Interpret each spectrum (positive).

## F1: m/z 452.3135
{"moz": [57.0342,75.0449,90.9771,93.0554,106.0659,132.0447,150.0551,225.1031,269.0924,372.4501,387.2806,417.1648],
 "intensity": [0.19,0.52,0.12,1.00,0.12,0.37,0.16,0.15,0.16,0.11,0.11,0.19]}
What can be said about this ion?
No confident match or formula. Elutes at 24.3 min. CE 30.

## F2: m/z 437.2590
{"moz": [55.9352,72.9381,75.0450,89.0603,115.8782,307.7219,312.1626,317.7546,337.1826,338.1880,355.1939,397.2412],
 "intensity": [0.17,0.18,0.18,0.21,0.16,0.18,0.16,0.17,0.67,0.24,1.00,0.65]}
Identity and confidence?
Tentative formulas, best first: C30H33N2O+ (47% of fragment height). Elutes at 22.2 min. CE 30.

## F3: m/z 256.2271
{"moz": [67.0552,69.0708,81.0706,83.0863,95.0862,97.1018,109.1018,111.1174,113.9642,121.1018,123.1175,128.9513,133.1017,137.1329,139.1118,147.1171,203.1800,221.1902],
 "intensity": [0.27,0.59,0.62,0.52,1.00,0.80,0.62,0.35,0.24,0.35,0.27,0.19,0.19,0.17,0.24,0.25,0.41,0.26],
 "ann": ["C5H7+","C5H9+","C6H9+","C6H11+","C7H11+","C7H13+","C8H13+","C8H15+","","C9H13+","C9H15+","","C10H13+","C10H17+","C9H15O+","","C15H23+ (loss of 2 H2O + NH3)","C15H25O+ (loss of H2O + NH3)"]}
Best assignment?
C15H30NO2+; most likely C15H26O2 as [M+NH4]+. No structure assigned. Elutes at 23.2 min. CE 30.

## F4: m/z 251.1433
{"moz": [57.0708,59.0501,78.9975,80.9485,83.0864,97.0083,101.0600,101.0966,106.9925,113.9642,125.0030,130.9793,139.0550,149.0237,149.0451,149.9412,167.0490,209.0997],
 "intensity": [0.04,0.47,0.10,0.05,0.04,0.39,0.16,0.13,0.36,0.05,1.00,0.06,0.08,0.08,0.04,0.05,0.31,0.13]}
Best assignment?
Not annotated. The spectrum may be mixed. Elutes at 24.9 min. CE 30.

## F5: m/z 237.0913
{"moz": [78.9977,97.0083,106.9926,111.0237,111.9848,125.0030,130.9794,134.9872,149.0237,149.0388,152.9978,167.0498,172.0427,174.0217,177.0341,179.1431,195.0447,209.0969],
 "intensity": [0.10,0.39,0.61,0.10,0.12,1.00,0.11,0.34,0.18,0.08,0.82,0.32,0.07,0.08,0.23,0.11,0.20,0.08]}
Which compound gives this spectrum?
Unassigned. The spectrum may be mixed. Elutes at 22.4 min. CE 30.

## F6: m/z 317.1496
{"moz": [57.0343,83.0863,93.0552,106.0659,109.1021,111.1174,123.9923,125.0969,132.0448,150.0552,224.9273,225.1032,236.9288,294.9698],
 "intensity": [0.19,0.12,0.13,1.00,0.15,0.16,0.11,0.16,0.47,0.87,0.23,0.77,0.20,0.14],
 "ann": ["C3H5O+","C6H11+","C3H9O3+","C7H8N+","C8H13+","C8H15+","","C8H13O+","C8H6NO+","C8H8NO2+","","C14H13N2O+ (loss of C3H8O3)","",""]}
Identity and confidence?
Tentative composition C17H21N2O4+. This scan alone may not settle the call. Elutes at 22.0 min. CE 30.
Possible structures for C17H20N2O4 [M+H]+ (probability): Nc1ccc(Cc2ccc(NC(=O)OCC(O)CO)cc2)cc1 (in silico): 13% | something else: 87%

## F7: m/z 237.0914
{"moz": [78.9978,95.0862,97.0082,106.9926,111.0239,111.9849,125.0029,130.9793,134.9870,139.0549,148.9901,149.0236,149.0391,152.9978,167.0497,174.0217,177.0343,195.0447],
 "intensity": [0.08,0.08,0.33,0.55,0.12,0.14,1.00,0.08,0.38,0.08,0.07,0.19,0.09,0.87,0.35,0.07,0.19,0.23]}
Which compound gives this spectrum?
No annotation. The spectrum may be mixed. Elutes at 24.3 min. CE 30.

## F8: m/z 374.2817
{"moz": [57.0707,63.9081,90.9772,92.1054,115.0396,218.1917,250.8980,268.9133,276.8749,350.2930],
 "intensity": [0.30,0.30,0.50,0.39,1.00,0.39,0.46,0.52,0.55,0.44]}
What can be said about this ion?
Tentative composition C22H41KNO+. Another ion of the same compound would help confirm this. Some main peaks are unassigned, so the spectrum may be mixed. Elutes at 23.2 min. CE 30.

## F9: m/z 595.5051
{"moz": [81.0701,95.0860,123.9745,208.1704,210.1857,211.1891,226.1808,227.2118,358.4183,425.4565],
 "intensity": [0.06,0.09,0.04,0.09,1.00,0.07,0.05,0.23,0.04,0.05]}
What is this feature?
Tentative formulas, best first: C35H67N2O5+ (74% of fragment height). If C35H67N2O5+: assigned ions: 227.2118 C13H27N2O+, 226.1808 C13H24NO2+, 210.1857 C13H24NO+, 208.1704 C13H22NO+, 95.0860 C7H11+, 81.0701 C6H9+. Elutes at 22.0 min. CE 30.

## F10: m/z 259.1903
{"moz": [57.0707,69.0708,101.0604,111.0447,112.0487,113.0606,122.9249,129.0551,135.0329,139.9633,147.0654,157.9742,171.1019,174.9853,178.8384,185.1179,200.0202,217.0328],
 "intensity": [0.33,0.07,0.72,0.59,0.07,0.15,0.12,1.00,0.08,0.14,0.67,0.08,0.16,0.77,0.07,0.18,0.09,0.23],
 "ann": ["C4H9+","C5H9+","C5H9O2+","C6H7O2+","","C6H9O2+","","C6H9O3+","","","C6H11O4+","","C9H15O3+ (loss of C5H12O)","","","C10H17O3+ (loss of C4H10O)","",""]}
Identity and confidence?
[M+H]+ of C14H26O4; best candidate, uncertain: dibutyladipate, CCCCOC(=O)CCCCC(=O)OCCCC. Class: Fatty Acyls. Elutes at 24.8 min. CE 30.
Possible structures for C14H26O4 [M+H]+ (probability): dibutyladipate, CCCCOC(=O)CCCCC(=O)OCCCC: 55% | Diisobutyl adipate, CC(C)COC(=O)CCCCC(=O)OCC(C)C: 19% | something else: 26%

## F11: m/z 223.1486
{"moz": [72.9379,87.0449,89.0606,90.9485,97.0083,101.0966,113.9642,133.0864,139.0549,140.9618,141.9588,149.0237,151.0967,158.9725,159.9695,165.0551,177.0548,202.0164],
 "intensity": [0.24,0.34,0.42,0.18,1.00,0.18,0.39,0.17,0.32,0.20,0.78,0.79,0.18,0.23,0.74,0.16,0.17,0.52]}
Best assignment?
Not annotated. Elutes at 22.5 min. CE 30.

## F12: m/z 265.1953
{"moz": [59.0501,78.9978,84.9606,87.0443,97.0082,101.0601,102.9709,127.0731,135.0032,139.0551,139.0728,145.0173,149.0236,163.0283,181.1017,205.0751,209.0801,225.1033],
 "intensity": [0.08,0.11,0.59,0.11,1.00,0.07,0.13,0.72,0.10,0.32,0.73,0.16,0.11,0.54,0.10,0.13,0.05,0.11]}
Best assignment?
Not annotated. Elutes at 24.0 min. CE 30.

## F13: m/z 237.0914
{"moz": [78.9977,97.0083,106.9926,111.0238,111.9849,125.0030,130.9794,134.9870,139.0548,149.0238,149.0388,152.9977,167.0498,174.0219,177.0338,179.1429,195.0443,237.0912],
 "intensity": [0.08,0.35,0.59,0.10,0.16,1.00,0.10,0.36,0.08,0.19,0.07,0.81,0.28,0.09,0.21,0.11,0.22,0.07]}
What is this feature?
No confident match or formula. The spectrum may be mixed. Elutes at 23.1 min. CE 30.

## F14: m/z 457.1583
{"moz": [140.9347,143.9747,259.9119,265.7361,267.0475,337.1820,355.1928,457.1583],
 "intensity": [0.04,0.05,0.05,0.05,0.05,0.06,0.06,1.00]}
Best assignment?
The ion is C21H26N2NaO8+. Another ion of the same compound would help confirm this. Elutes at 22.1 min. CE 30.

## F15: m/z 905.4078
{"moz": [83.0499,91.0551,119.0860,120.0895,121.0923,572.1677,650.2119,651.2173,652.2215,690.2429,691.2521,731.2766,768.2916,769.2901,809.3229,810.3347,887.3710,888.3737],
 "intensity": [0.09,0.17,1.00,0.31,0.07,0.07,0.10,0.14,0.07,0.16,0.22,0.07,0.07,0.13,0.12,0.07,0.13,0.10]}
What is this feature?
Unknown. Elutes at 22.4 min. CE 30.

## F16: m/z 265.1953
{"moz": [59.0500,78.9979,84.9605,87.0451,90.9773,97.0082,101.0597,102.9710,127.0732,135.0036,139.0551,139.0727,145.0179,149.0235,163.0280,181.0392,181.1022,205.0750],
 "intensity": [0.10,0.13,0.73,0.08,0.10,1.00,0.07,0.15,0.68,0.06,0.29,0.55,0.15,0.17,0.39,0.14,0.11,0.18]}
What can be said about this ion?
No annotation. Elutes at 23.7 min. CE 30.

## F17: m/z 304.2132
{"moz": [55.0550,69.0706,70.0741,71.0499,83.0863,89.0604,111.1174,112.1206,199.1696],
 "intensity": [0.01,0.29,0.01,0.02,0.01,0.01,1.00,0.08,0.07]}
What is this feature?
Unassigned. The spectrum may be mixed. Elutes at 24.2 min. CE 30.

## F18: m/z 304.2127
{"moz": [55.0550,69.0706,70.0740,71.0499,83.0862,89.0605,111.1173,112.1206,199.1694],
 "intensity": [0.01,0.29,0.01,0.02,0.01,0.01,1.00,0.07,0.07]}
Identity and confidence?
Tentative formulas, best first: C15H30NO5+ (52% of fragment height). The spectrum may be mixed. Elutes at 21.8 min. CE 30.

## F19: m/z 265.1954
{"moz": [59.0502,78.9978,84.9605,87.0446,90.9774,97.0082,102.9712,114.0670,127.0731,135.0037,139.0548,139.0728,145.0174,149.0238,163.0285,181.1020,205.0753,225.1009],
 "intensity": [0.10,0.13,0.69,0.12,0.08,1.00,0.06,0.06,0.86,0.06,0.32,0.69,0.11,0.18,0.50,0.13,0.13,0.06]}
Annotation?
Unassigned. The spectrum may be mixed. Elutes at 21.9 min. CE 30.

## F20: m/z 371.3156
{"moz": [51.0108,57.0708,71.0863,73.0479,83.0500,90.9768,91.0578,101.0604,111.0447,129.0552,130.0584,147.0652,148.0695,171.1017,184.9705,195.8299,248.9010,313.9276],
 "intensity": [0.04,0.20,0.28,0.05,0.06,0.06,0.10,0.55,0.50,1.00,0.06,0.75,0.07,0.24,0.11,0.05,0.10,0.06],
 "ann": ["","C4H9+ from *CCCC","C5H11+","","C5H7O+","","","C5H9O2+","C6H7O2+","C6H9O3+","","C6H11O4+","","C9H15O3+","","","",""]}
Identity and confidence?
[M+H]+ of C22H42O4, probably Di(2-ethylhexyl) adipate, CCCCC(CC)COC(=O)CCCCC(=O)OCC(CC)CCCC. Class: Fatty Acyls. Elutes at 23.2 min. CE 30.
Possible structures for C22H42O4 [M+H]+ (probability): Di(2-ethylhexyl) adipate, CCCCC(CC)COC(=O)CCCCC(=O)OCC(CC)CCCC: 87% | something else: 13%

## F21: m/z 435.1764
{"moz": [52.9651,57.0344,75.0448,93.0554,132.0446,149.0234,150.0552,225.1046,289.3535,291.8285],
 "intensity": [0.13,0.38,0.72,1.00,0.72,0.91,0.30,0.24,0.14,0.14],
 "ann": ["","C3H5O+","C3H7O2+","C3H9O3+","C8H6NO+","C8H5O3+","C8H8NO2+","","",""]}
What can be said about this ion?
Tentative composition C21H27N2O8+. Another ion of the same compound would help confirm this. Elutes at 22.8 min. CE 30.

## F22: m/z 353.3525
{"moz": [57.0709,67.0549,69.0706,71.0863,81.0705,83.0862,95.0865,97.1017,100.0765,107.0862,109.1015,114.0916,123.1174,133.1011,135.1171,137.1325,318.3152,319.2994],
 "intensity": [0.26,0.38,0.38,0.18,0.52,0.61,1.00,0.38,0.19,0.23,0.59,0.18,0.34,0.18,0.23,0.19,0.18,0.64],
 "ann": ["C4H9+","C5H7+","C5H9+","C5H11+","C6H9+","C6H11+","C7H11+","C7H13+","C5H10NO+","C8H11+","C8H13+","C6H12NO+","C9H15+","C10H13+","C10H15+","C10H17+","",""]}
What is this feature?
Tentative composition C22H45N2O+. Elutes at 23.1 min. CE 30.

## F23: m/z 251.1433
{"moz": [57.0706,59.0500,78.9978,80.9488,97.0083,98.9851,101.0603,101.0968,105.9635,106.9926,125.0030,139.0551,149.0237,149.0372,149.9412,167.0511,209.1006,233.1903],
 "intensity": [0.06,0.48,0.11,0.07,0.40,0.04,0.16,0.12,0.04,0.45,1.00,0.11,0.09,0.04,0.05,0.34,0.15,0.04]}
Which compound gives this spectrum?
Unassigned. The spectrum may be mixed. Elutes at 22.8 min. CE 30.

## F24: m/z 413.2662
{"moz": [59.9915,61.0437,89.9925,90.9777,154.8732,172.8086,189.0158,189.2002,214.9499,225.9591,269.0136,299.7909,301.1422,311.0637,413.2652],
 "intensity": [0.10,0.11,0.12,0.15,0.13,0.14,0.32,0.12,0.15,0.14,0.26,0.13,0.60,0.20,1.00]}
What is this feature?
Tentatively Diisooctyl phthalate, CC(C)CCCCCOC(=O)c1ccccc1C(=O)OCCCCCC(C)C or a related isomer (C24H38O4, [M+Na]+). Elutes at 22.6 min. CE 30.

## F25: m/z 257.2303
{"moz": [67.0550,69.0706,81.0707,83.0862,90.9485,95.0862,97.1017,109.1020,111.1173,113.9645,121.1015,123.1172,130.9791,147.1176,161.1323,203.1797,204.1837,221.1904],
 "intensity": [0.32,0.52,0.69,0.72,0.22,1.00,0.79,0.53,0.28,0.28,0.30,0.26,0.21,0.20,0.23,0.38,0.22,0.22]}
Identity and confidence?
Tentative composition C15H30NO2+. What was isolated is the M+1 isotope of that ion. Elutes at 23.3 min. CE 30.

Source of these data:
Study organism: Reticulitermes speratus
Acquired on: Q Exactive
This injection: organism: Reticulitermes speratus; sex: female; isolate: SQMC_MT552
